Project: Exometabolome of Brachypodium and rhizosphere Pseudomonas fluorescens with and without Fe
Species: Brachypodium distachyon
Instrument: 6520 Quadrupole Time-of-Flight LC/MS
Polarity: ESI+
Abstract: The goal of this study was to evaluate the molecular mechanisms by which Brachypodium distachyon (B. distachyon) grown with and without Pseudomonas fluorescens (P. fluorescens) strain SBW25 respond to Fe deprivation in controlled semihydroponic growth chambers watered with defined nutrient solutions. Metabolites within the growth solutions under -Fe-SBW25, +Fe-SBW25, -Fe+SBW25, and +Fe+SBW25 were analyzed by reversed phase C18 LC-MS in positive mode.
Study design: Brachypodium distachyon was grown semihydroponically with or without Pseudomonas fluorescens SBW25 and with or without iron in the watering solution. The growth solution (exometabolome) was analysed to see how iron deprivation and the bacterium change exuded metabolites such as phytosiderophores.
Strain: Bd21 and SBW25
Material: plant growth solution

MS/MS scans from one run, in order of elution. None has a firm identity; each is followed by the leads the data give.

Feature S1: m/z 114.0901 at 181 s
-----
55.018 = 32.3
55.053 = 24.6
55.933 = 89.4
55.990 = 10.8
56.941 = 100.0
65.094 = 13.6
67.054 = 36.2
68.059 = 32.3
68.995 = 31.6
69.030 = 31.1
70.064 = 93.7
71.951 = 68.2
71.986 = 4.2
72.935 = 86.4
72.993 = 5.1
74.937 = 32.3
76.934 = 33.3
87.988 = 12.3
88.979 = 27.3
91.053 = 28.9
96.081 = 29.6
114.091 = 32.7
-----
Ion C6H12NO+, likely [M+H]+ of C6H11NO; structure open. Much of the strong signal is not assigned to this ion.

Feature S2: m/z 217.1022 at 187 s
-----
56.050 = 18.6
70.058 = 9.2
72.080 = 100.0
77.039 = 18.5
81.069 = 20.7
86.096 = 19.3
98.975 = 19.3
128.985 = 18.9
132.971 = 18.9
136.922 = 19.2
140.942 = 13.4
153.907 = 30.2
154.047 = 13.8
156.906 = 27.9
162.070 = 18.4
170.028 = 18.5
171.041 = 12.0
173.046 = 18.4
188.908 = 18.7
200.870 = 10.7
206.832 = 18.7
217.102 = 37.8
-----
By mass alone: 81.069 C6H9+.

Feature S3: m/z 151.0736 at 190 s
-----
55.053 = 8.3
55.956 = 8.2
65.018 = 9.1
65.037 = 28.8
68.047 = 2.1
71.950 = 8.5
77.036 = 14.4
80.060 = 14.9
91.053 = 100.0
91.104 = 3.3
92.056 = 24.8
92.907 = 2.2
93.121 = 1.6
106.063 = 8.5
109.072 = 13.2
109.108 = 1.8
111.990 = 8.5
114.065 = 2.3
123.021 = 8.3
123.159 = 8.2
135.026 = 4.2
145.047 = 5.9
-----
Ion C9H11O2+, likely [M+H]+ of C9H10O2; structure open. Estimated probability 0.89.
Peak formulas, by exact mass: 91.053 C7H7+; 65.037 C5H5+

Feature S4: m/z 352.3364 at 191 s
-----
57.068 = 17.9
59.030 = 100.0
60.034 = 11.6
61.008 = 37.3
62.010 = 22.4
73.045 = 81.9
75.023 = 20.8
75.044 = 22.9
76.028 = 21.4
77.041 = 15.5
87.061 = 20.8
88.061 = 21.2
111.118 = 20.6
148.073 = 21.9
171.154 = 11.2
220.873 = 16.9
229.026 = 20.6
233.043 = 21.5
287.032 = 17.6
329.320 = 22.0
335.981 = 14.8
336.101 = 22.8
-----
By mass alone: 75.044 C3H7O2+.

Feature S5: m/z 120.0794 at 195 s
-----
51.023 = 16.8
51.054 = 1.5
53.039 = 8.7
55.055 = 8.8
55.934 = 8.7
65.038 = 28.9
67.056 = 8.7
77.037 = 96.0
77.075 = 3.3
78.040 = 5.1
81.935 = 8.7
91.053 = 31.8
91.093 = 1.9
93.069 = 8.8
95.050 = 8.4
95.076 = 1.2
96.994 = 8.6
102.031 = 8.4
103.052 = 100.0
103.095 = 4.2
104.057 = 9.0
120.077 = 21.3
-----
Ion formula C8H10N+; adduct and structure open. This scan alone may not settle the call. Estimated probability 0.98.
Peak formulas, by exact mass: 93.069 C7H9+; 91.053 C7H7+; 77.037 C6H5+; 65.038 C5H5+; 53.039 C4H5+; 51.023 C4H3+

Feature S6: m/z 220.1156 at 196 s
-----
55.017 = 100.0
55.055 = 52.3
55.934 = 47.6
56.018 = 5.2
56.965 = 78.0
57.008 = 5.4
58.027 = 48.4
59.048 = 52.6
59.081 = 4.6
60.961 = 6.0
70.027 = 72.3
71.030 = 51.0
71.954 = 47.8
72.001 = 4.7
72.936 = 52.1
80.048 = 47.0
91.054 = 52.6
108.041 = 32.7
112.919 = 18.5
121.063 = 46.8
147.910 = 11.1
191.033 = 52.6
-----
Best ion formula, uncertain: C9H18NO5+.

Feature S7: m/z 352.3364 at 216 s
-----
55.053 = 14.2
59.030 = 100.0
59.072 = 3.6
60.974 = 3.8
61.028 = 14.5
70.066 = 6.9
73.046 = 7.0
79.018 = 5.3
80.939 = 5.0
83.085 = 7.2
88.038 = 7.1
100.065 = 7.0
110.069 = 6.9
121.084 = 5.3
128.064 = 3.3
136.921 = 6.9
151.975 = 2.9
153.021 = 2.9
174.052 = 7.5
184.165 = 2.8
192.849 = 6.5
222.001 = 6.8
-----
By mass alone: 121.084 C5H13O3+, 88.038 C3H6NO2+, 83.085 C6H11+, 79.018 C5H3O+, 61.028 C2H5O2+, 55.053 C4H7+.

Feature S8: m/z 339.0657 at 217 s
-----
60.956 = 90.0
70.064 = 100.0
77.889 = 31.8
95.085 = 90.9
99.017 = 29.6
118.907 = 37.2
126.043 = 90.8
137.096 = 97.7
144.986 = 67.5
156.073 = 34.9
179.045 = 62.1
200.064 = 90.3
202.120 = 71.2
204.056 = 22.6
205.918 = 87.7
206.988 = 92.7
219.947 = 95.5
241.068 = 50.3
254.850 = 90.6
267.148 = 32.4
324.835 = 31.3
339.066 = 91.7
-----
Ranked ion formulas (unconfirmed): C14H16ClN4O2S+ 0.14. By mass alone: 137.096 C9H13O+, 99.017 C3H3N2O2+, 95.085 C7H11+, 70.064 C4H8N+.

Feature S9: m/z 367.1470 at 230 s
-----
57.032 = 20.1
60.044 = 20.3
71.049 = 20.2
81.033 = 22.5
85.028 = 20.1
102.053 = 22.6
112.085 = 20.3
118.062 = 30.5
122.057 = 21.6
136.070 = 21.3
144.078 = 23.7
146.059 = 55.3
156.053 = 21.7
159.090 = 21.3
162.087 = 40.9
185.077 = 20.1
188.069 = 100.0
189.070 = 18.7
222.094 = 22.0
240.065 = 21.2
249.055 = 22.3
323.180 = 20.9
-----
Ion C17H23N2O7+, likely [M+H]+ of C17H22N2O7; structure open. Estimated probability 0.81.
Peak formulas, by exact mass: 240.065 C14H10NO3+; 222.094 C8H16NO6+; 188.069 C11H10NO2+; 159.090 C10H11N2+; 146.059 C9H8NO+; 85.028 C4H5O2+; 81.033 C5H5O+; 71.049 C4H7O+; 60.044 C2H6NO+

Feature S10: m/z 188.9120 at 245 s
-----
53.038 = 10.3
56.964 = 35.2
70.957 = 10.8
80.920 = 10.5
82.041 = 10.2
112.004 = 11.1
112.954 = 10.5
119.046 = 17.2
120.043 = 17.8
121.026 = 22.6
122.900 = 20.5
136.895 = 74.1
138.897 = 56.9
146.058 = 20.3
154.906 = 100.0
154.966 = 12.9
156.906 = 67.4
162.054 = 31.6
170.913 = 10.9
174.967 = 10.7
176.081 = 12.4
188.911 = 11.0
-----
Reads as inorganic or metal-containing ion. Estimated probability 0.80.

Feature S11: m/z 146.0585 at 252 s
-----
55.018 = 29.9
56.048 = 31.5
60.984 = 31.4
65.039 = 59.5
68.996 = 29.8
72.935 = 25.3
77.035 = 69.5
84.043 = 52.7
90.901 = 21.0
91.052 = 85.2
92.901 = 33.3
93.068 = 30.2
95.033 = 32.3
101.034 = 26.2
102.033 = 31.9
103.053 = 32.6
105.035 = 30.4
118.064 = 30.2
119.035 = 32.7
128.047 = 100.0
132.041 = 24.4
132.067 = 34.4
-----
Best ion formula, uncertain: C9H8NO+. This scan alone may not settle the call. Much of the strong signal is not assigned to this ion.

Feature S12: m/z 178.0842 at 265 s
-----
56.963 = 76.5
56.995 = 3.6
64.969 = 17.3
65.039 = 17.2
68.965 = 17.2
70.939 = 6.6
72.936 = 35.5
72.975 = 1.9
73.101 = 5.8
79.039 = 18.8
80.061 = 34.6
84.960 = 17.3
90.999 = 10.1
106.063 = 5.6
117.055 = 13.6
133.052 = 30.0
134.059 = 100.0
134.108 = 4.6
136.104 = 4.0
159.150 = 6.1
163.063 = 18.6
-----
Best ion formula, uncertain: C10H12NO2+. This scan alone may not settle the call. Much of the strong signal is not assigned to this ion.

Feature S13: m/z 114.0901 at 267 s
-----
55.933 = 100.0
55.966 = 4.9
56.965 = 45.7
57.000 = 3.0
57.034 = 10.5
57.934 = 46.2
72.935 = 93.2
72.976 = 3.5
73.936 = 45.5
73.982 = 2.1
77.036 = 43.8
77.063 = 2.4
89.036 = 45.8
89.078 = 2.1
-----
Reads as inorganic or metal-containing ion. Estimated probability 0.80.

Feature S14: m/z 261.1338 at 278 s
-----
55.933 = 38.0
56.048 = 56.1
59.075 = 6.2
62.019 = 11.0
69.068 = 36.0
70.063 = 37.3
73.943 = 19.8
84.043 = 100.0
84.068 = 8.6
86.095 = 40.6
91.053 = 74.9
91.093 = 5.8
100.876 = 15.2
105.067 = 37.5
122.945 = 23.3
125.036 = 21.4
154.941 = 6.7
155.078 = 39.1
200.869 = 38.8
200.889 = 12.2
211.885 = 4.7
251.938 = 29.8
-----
Best ion formula, uncertain: C16H18N2Na+. Much of the strong signal is not assigned to this ion.

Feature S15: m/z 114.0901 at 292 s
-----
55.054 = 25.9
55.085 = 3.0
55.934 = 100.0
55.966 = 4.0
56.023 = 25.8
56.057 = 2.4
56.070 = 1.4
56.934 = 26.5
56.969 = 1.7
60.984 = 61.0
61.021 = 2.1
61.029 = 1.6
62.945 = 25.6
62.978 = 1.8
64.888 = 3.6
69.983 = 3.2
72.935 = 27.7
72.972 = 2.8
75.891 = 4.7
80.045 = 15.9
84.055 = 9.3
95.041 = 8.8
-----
Best ion formula, uncertain: C6H12NO+. Much of the strong signal is not assigned to this ion.

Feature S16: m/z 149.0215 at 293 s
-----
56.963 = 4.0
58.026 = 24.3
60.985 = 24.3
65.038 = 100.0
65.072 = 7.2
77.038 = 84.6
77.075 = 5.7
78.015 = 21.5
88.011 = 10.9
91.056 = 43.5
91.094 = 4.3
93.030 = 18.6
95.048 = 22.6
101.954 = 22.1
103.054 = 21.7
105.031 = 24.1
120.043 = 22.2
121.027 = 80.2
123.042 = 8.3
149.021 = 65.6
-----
Best ion formula, uncertain: C8H5O3+. Estimated probability 0.75.
Peak formulas, by exact mass: 149.021 C8H5O3+ (precursor); 121.027 C7H5O2+; 77.038 C6H5+; 65.038 C5H5+

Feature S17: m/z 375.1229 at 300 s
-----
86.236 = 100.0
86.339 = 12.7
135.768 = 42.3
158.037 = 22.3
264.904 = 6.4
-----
Best ion formula, uncertain: C14H24NaO10+. This scan alone may not settle the call. Much of the strong signal is not assigned to this ion.

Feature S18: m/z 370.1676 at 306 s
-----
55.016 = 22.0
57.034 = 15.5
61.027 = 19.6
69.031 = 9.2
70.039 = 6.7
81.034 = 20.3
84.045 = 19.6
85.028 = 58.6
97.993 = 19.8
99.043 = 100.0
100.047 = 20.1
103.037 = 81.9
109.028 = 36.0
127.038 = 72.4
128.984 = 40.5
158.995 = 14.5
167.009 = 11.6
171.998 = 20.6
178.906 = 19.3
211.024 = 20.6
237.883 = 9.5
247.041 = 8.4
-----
Ion formula C14H28NO10+; adduct and structure open. This scan alone may not settle the call. Estimated probability 0.96.
Peak formulas, by exact mass: 171.998 C6H4O6+•; 127.038 C6H7O3+; 109.028 C6H5O2+; 99.043 C5H7O2+; 85.028 C4H5O2+; 61.027 C2H5O2+

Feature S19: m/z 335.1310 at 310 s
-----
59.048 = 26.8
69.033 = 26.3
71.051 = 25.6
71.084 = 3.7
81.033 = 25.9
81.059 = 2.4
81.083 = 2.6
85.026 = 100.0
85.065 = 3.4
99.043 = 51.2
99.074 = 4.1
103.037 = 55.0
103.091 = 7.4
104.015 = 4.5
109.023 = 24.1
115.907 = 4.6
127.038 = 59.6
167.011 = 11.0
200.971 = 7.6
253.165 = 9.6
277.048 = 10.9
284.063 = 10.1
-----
Best ion formula, uncertain: C14H23O9+. This scan alone may not settle the call. Much of the strong signal is not assigned to this ion.

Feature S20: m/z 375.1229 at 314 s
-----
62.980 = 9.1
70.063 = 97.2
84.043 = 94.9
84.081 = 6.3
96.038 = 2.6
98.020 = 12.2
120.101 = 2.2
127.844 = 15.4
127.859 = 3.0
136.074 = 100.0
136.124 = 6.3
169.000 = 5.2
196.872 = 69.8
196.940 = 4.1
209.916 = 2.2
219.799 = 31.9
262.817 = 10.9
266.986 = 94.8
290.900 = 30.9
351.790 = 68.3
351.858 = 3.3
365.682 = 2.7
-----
By mass alone: 84.081 C5H10N+, 84.043 C4H6NO+.

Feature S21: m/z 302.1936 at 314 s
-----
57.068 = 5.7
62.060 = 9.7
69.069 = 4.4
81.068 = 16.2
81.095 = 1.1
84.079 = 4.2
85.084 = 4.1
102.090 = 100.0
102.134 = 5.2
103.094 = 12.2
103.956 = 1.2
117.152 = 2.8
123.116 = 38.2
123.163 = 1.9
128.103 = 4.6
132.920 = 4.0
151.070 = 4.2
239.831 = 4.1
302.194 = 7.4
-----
Ion C15H28NO5+, likely [M+H]+ of C15H27NO5; structure open. This scan alone may not settle the call. Estimated probability 0.77.
Peak formulas, by exact mass: 302.194 C15H28NO5+ (precursor); 123.116 C9H15+; 102.090 C5H12NO+; 69.069 C5H9+; 62.060 C2H8NO+; 57.068 C4H9+
Ranked candidates for C15H27NO5 [M+H]+: CC1(C)CC(OC(=O)CCC(=O)O)CC(C)(C)N1CCO, p=0.16; none of these, p=0.84

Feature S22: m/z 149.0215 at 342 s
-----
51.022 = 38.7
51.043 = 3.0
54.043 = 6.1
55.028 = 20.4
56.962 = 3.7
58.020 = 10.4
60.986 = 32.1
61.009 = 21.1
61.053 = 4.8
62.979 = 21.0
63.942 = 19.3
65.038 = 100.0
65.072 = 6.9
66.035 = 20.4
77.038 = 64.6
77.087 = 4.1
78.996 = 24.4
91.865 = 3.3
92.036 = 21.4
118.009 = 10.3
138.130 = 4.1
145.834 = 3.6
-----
Best ion formula, uncertain: C8H5O3+. This scan alone may not settle the call. Estimated probability 0.70.
Peak formulas, by exact mass: 77.038 C6H5+; 65.038 C5H5+; 51.022 C4H3+
